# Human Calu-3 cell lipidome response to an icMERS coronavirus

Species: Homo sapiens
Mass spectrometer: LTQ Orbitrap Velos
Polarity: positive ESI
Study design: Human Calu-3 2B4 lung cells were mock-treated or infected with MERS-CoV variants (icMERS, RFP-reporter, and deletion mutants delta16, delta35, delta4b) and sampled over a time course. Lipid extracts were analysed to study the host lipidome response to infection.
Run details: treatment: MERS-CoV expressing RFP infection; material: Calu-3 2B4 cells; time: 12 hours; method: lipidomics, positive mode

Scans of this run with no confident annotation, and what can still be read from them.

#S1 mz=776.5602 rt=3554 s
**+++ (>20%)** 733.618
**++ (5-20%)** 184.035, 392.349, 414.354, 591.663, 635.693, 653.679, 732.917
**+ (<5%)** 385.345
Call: Best ion formula, uncertain: C45H79NO7P+. This scan alone may not settle the call. Much of the strong signal is not assigned to this ion.

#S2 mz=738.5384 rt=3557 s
**+++ (>20%)** 120.966, 164.009 [C2H8NNaO4P+], 293.284 [C20H37O+], 294.316 [C20H40N+], 295.319, 441.238 [C21H39NaO6P+], 575.540, 597.522 [C38H70NaO3+], 695.499 [C38H73NaO7P+ (C2H5N lost)]
**++ (5-20%)** 95.085 [C7H11+], 97.065 [C6H9O+], 97.101 [C7H13+], 109.101 [C8H13+], 121.101 [C9H13+], 135.117 [C10H15+], 145.998 [C2H6NNaO3P+], 296.322, 307.300 [C21H39O+], 400.259, 427.223 [C20H37NaO6P+], 431.254, 615.533 [C38H72NaO4+], 738.545 [precursor]
**+ (<5%)** 149.133 [C11H17+], 265.253 [C18H33O+]
Call: Likely formula C40H78NO7P ([M+Na]+, ion C40H78NNaO7P+). This scan alone may not settle the call.

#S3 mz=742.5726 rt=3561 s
**+++ (>20%)** 339.290 [C21H39O3+], 353.305 [C22H41O3+]
**++ (5-20%)** 184.074 [C5H15NO4P+], 325.274 [C20H37O3+], 337.275 [C21H37O3+], 367.321 [C23H43O3+], 390.277, 404.293 [C21H43NO4P+], 683.499 [C39H72O7P+ (C3H9N lost)]
Call: Best ion formula, uncertain: C42H81NO7P+.

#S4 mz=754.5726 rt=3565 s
**+++ (>20%)** 363.332, 392.315 [C24H42NO3+]
**++ (5-20%)** 364.282, 736.601
**+ (<5%)** 613.581
Call: Best ion formula, uncertain: C43H81NO7P+. Likely class: Glycerophospholipids. This scan alone may not settle the call.

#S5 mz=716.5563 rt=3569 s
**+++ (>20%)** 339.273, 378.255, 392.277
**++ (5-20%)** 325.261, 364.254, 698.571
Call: Best ion formula, uncertain: C40H79NO7P+.

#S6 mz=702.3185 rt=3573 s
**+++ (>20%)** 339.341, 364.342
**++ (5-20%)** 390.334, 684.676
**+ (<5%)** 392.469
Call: Unknown.

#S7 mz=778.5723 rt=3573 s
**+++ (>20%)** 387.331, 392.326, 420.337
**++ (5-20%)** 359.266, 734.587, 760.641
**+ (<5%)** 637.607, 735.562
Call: Best ion formula, uncertain: C45H81NO7P+. This scan alone may not settle the call.

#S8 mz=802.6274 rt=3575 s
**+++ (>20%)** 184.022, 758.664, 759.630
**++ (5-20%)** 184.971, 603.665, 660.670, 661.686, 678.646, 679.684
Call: Best ion formula, uncertain: C45H89NO8P+. This scan alone may not settle the call.

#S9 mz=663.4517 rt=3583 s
**+++ (>20%)** 495.266 [C30H40O4P+], 551.329 [C34H48O4P+], 607.391 [C38H56O4P+ (C4H8 lost)]
**++ (5-20%)** 439.204 [C26H32O4P+]
Call: [M+H]+ of C42H63O4P; probably Tris(2,4-di-tert-butylphenyl)phosphate, CC(C)(C)c1ccc(OP(=O)(Oc2ccc(C(C)(C)C)cc2C(C)(C)C)Oc2ccc(C(C)(C)C)cc2C(C)(C)C)c(C(C)(C)C)c1 or a near isomer. Likely class: Organic phosphoric acids and derivatives.
Ranked candidates for C42H63O4P [M+H]+: Tris(2,4-di-tert-butylphenyl)phosphate, CC(C)(C)c1ccc(OP(=O)(Oc2ccc(C(C)(C)C)cc2C(C)(C)C)Oc2ccc(C(C)(C)C)cc2C(C)(C)C)c(C(C)(C)C)c1, p=0.40 | tris(3,5-ditert-butylphenyl) phosphate, CC(C)(C)c1cc(OP(=O)(Oc2cc(C(C)(C)C)cc(C(C)(C)C)c2)Oc2cc(C(C)(C)C)cc(C(C)(C)C)c2)cc(C(C)(C)C)c1, p=0.04 | other, p=0.56

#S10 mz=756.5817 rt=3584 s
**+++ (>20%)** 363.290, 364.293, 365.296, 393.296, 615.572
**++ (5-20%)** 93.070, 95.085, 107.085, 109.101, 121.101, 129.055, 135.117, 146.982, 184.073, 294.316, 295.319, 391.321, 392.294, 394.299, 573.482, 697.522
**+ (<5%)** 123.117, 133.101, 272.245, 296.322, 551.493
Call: Small ions: 135.117 C10H15+, 129.055 C6H9O3+, 121.101 C9H13+, 109.101 C8H13+, 107.085 C8H11+, 95.085 C7H11+, 93.070 C7H9+.

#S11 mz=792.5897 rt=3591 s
**+++ (>20%)** 184.074 [C5H15NO4P+], 361.274 [C23H37O3+], 387.290 [C25H39O3+]
**++ (5-20%)** 185.077, 186.078, 308.332 [C21H42N+], 406.309 [C21H45NO4P+], 432.324 [C23H47NO4P+], 607.558, 733.514 [C43H74O7P+ (C3H9N lost)]
**+ (<5%)** 119.086 [C9H11+]
Call: Best ion formula, uncertain: C46H83NO7P+. Likely class: Glycerophospholipids.

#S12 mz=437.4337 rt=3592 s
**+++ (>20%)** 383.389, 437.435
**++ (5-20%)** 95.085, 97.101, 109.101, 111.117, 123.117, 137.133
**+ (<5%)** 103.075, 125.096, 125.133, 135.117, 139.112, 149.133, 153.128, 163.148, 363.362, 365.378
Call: Ranked ion formulas (unconfirmed): C29H57O2+ (100% of fragment height). Assuming C29H57O2+: fragments: 383.389 C25H51O2+, 365.378 C25H49O+, 363.362 C25H47O+, 163.148 C12H19+, 153.128 C10H17O+, 149.133 C11H17+, 139.112 C9H15O+, 137.133 C10H17+, 135.117 C10H15+, 125.133 C9H17+, 125.096 C8H13O+, 123.117 C9H15+, 111.117 C8H15+, 109.101 C8H13+, 103.075 C5H11O2+, 97.101 C7H13+, 95.085 C7H11+.

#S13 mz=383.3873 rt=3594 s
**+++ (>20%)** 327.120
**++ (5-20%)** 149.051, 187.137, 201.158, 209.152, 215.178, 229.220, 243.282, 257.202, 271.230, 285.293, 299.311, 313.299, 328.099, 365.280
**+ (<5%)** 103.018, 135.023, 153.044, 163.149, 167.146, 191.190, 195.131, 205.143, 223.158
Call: Best ion formula, uncertain: C25H51O2+. Much of the strong signal is not assigned to this ion.

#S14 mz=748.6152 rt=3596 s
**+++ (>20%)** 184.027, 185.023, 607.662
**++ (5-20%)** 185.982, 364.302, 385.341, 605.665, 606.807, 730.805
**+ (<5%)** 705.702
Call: The ion is C42H87NO7P+. This scan alone may not settle the call.

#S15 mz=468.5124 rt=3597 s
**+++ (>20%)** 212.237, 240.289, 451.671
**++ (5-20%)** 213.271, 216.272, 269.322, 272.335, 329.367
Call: Best ion formula, uncertain: C31H66NO+.

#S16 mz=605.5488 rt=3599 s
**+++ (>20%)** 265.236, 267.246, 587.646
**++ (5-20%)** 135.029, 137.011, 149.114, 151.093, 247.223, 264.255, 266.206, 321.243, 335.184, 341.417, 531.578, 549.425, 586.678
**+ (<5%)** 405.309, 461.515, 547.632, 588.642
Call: The ion is C39H73O4+. This scan alone may not settle the call.
